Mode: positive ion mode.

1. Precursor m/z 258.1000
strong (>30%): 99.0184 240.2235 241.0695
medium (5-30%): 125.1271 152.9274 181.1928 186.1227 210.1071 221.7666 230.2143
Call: Fragments with one fitting formula: 99.0184 C3H3N2O2+. tR 0.1 min.

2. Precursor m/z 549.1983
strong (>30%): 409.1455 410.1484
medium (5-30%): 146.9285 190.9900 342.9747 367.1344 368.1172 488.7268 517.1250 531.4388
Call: Ion formula probably C22H40NaO10P2+. This ion alone may not settle the call. tR 4.3 min.

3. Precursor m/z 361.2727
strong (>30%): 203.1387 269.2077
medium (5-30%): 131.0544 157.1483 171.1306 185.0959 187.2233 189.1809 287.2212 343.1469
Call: Ion formula probably C23H37O3+. Much of the strong signal is not assigned to this ion. tR 5.3 min.

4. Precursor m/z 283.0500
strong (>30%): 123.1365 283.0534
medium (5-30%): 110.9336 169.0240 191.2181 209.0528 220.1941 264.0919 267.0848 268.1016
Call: Fragments with one fitting formula: 169.0240 C6H5N2O4+. tR 6.6 min.

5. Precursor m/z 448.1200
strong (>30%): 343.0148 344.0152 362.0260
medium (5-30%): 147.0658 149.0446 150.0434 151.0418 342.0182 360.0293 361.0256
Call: Fragments with one fitting formula: 149.0446 C5H9O5+. tR 9.4 min.

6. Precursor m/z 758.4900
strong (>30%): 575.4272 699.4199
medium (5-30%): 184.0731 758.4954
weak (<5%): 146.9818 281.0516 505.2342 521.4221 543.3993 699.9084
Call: Tentatively the lipid PC 30:1;O2 (C38H74NO10P, [M+Na]+). tR 10.5 min.
Peak assignments: 575.4272 = C33H60NaO6+ loss of C5H14NO4P; 699.4199 = C35H65NaO10P+ loss of C3H9N; 758.4954 = precursor

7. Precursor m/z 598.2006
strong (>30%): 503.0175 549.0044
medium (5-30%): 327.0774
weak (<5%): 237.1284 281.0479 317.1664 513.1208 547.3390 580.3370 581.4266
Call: Reads as siloxane background ion. This scan alone may not settle the call. tR 11.9 min.

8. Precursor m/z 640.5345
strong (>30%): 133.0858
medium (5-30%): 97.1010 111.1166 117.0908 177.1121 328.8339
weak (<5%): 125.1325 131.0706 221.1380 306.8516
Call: Tentatively CCCCCCCCCCCCCCCCCCOCCOCCOCCOCCOCCOCCOCCOCCO or a related isomer (C34H70O9, [M+NH4]+). Likely class: Organooxygen compounds. tR 12.6 min.
Peak assignments: 97.1010 = C7H13+; 111.1166 = C8H15+; 117.0908 = C6H13O2+
Chance of each structure for C34H70O9 [M+NH4]+: CCCCCCCCCCCCCCCCCCOCCOCCOCCOCCOCCOCCOCCOCCO (0.65); not listed (0.35)

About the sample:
Mass spectrometer: LTQ Velos ETD
Run type: pooled QC
Method: LC-MS/MS lipidomics, positive mode
Project: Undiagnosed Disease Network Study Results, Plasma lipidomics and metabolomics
